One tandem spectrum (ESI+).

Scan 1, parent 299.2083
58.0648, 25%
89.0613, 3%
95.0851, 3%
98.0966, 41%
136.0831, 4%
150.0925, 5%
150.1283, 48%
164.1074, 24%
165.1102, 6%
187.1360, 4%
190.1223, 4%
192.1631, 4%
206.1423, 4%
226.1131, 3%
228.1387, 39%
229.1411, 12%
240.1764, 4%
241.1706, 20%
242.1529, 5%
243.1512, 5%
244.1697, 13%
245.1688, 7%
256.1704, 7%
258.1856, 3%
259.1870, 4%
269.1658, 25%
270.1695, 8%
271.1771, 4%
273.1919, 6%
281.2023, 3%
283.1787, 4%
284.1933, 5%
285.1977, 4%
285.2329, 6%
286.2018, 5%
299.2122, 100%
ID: Ranked ion formulas (unconfirmed): C19H27N2O+ 0.34. Low-mass fragments fit 164.1074 C10H14NO+, 150.1283 C10H16N+, 98.0966 C6H12N+, 95.0851 C7H11+, 58.0648 C3H8N+. RT = 13.5 min

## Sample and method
Organism or sample type: Streptomyces sp.
This injection: material: mycelium; strain: CBMAI 2043
Data set: Endophytic Streptomyces sp. CBMAI 2043
Tags: Streptomyces, endophytic, Citrus
